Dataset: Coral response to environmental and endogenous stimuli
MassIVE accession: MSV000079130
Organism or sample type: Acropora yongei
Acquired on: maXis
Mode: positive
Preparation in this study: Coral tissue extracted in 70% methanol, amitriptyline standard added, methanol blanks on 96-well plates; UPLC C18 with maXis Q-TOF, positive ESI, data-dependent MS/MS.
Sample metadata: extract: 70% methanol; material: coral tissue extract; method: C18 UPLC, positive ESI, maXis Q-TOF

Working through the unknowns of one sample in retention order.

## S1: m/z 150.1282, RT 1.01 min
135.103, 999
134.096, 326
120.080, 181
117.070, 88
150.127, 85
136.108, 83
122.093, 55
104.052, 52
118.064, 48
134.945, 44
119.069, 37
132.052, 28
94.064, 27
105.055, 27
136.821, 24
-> Best ion formula, uncertain: C10H16N+.
Peak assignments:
  m/z 120.080 C8H10N+ (C2H6 lost)
  m/z 134.096 C9H12N+ (CH4 lost)
  m/z 150.127 precursor

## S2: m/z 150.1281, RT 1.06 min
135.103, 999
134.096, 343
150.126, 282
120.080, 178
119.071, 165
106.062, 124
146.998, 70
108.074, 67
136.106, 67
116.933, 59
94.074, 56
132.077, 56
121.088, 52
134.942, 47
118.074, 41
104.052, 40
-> Composition C10H16N+; not identified further. Class: Pyridines and derivatives. A better scan would help confirm this.
Peak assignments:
  m/z 120.080 C8H10N+ (C2H6 lost)
  m/z 134.096 C9H12N+ (CH4 lost)
  m/z 150.126 precursor

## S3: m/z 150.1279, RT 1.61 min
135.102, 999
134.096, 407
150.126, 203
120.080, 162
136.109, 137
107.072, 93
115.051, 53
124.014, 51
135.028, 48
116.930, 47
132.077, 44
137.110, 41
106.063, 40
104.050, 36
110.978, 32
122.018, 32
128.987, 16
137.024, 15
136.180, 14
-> Best ion formula, uncertain: C10H16N+. A better scan would help confirm this.
Peak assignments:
  m/z 120.080 C8H10N+ (C2H6 lost)
  m/z 134.096 C9H12N+ (CH4 lost)

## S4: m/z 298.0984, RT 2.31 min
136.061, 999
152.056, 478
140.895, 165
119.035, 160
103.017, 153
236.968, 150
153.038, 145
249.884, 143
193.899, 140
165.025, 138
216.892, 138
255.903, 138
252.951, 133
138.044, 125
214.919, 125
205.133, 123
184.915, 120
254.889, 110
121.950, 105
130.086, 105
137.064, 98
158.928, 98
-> Likely formula C11H15N5O3S ([M+H]+, ion C11H16N5O3S+). A better scan would help confirm this.
Chance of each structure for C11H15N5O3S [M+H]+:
  5'-methylthioadenosine, CSCC1OC(n2cnc3c(N)ncnc32)C(O)C1O, p=0.11
  CSC1C(O)C(CO)OC1n1cnc2c(N)ncnc21, p=0.04
  CC1(n2cnc3c(N)ncnc32)OC(CO)C(O)C1S, p=0.04
  not listed, p=0.81
Peak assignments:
  m/z 119.035 C5H3N4+
  m/z 130.086 C6H12NO2+
  m/z 136.061 C5H6N5+
  m/z 152.056 C5H6N5O+
  m/z 153.038 C8H9OS+

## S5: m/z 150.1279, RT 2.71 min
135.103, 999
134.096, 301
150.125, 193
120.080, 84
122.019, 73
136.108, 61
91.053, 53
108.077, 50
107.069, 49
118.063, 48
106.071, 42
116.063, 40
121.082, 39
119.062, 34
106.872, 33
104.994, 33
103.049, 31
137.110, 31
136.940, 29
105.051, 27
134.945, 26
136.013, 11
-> Composition C10H16N+; not identified further. Class: Pyridines and derivatives. A better scan would help confirm this.
Peak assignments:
  m/z 91.053 C7H7+ (C3H9N lost)
  m/z 120.080 C8H10N+ (C2H6 lost)
  m/z 134.096 C9H12N+ (CH4 lost)

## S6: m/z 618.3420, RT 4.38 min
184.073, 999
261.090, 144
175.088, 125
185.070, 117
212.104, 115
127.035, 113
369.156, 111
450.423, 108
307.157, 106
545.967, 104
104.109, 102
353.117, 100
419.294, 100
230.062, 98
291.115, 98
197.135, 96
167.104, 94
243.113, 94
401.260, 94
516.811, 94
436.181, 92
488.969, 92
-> Best ion formula, uncertain: C30H53NO10P+.
Peak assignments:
  m/z 104.109 C5H14NO+
  m/z 184.073 C5H15NO4P+
  m/z 212.104 C7H19NO4P+
  m/z 243.113 C12H20O3P+

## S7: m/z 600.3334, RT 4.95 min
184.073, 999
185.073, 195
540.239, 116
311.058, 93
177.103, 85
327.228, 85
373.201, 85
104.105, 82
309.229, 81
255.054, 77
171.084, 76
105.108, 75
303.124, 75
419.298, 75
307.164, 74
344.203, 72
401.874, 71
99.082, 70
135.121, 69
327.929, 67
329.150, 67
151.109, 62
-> Best ion formula, uncertain: C30H51NO9P+. A better scan would help confirm this.
Peak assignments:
  m/z 99.082 C6H11O+
  m/z 184.073 C5H15NO4P+
  m/z 303.124 C17H19O5+
  m/z 309.229 C15H33O6+
  m/z 344.203 C17H30NO6+

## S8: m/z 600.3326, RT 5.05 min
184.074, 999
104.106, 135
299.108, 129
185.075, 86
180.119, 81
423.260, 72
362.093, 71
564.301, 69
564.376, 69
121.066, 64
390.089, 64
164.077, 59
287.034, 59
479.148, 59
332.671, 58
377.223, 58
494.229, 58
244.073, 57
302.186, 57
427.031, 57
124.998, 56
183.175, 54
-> Best ion formula, uncertain: C30H51NO9P+. A better scan would help confirm this.
Peak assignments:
  m/z 104.106 C5H14NO+
  m/z 121.066 C8H9O+
  m/z 124.998 C2H6O4P+
  m/z 183.175 C12H23O+
  m/z 299.108 C21H15O2+
  m/z 302.186 C15H29NO3P+
  m/z 377.223 C22H34O3P+

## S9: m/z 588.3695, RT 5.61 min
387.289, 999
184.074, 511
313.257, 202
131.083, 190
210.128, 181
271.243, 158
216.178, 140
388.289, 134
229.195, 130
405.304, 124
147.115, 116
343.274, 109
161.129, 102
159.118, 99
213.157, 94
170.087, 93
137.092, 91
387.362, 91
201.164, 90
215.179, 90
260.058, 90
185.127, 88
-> A weak lead: PC 22:3, C30H54NO8P, [M+H]+. A better scan would help confirm this.
Peak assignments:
  m/z 147.115 C11H15+
  m/z 159.118 C12H15+
  m/z 201.164 C15H21+
  m/z 210.128 C15H16N+
  m/z 215.179 C16H23+
  m/z 229.195 C17H25+
  m/z 260.058 C13H10NO5+
  m/z 271.243 C20H31+
  m/z 387.289 C25H39O3+
  m/z 387.362 C27H47O+

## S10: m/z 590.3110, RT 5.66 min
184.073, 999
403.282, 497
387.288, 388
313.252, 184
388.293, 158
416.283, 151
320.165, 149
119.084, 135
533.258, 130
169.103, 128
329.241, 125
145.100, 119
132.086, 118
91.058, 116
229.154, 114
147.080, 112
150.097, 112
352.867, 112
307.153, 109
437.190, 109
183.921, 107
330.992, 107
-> Likely formula C28H48NO10P ([M+H]+, ion C28H49NO10P+). A better scan would help confirm this.
Chance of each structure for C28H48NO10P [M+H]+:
  CCCCCc1oc(C=CCCCCCCCCC(=O)OCC(O)COP(=O)(O)OCC(N)C(=O)O)c(C)c1C (in silico), p=0.12
  not listed, p=0.88
Peak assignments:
  m/z 119.084 C9H11+
  m/z 145.100 C11H13+
  m/z 147.080 C10H11O+
  m/z 169.103 C13H13+
  m/z 184.073 C5H15NO4P+
  m/z 307.153 C17H23O5+
  m/z 313.252 C22H33O+
  m/z 387.288 C25H39O3+
  m/z 403.282 C25H39O4+
  m/z 437.190 C19H34O9P+

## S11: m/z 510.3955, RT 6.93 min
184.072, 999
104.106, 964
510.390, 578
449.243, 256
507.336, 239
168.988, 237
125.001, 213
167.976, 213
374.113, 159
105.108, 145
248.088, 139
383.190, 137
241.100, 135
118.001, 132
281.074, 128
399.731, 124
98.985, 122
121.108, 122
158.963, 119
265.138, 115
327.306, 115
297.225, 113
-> Best ion formula, uncertain: C26H57NO6P+.

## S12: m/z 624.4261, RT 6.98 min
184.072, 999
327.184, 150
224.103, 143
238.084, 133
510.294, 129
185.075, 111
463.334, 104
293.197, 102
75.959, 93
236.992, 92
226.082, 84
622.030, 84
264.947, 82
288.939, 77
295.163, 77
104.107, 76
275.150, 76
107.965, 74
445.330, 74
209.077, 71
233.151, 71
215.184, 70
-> Best ion formula, uncertain: C31H63NO9P+. Another ion of the same compound would help confirm this.
Peak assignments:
  m/z 104.107 C5H14NO+
  m/z 184.072 C5H15NO4P+
  m/z 224.103 C8H19NO4P+
  m/z 226.082 C7H17NO5P+
  m/z 233.151 C15H21O2+
  m/z 275.150 C13H23O6+
  m/z 293.197 C14H29O6+
  m/z 445.330 C28H45O4+
  m/z 463.334 C28H48O3P+

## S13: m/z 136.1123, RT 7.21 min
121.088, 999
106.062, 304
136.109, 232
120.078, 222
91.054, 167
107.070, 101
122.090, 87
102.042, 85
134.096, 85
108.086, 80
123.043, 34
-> Best ion formula, uncertain: C9H14N+. A better scan would help confirm this.
Peak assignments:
  m/z 91.054 C7H7+ (C2H7N lost)

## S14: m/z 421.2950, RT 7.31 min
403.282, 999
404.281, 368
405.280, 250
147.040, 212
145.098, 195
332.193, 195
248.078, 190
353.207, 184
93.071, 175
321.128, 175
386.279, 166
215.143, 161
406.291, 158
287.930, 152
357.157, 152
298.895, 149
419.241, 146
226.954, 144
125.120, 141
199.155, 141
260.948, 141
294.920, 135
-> Best ion formula, uncertain: C25H41O5+. Much of the strong signal is not assigned to this ion.

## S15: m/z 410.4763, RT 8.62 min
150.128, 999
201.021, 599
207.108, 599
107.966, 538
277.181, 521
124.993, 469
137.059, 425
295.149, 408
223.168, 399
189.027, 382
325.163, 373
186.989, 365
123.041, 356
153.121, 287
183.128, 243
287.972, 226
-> Best ion formula, uncertain: C28H60N+. A better scan would help confirm this.

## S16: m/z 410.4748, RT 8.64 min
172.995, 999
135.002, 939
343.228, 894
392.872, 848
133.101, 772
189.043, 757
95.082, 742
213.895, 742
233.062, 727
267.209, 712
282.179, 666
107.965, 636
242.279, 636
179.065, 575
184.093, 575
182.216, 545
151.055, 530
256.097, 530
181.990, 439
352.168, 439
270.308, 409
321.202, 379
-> Best ion formula, uncertain: C28H60N+. A better scan would help confirm this. Much of the strong signal is not assigned to this ion.

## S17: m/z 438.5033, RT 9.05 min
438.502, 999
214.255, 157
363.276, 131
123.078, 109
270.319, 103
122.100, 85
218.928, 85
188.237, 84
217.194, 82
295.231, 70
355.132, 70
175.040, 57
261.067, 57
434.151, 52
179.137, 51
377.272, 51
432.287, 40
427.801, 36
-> Best ion formula, uncertain: C30H64N+.

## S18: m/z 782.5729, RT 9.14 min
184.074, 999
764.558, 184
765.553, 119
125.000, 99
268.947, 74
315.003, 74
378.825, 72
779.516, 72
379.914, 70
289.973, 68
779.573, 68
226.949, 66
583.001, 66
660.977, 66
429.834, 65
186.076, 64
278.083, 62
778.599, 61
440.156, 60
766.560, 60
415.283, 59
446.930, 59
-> Likely the lipid PC 36:4 (C44H80NO8P, [M+H]+).
Peak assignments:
  m/z 125.000 C2H6O4P+
  m/z 278.083 C17H12NO3+
  m/z 764.558 C44H79NO7P+ (H2O lost)

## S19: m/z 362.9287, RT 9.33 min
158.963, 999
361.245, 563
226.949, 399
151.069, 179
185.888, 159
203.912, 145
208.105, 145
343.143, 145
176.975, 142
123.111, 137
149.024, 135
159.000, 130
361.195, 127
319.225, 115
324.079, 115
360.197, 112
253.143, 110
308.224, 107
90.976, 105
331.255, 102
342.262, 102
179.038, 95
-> Reads as inorganic or metal-containing ion. A better scan would help confirm this.

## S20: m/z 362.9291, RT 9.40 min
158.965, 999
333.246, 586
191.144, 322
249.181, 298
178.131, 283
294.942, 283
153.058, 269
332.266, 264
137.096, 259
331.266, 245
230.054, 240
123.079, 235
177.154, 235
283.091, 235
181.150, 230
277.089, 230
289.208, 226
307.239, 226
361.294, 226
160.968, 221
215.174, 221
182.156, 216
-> Reads as inorganic or metal-containing ion. A better scan would help confirm this.

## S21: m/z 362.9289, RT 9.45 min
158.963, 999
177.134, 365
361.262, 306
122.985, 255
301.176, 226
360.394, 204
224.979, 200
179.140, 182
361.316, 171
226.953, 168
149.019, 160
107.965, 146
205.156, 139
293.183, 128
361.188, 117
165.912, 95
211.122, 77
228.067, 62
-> Reads as inorganic or metal-containing ion. A better scan would help confirm this.

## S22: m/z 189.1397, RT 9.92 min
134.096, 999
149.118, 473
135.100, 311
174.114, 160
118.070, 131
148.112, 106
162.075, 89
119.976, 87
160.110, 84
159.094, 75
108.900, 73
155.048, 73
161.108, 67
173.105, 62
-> Composition C12H17N2+; not identified further. A better scan would help confirm this.
Peak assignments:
  m/z 134.096 C9H12N+ (C3H5N lost)
  m/z 148.112 C10H14N+ (C2H3N lost)
  m/z 161.108 C10H13N2+ (C2H4 lost)
  m/z 173.105 C11H13N2+ (CH4 lost)
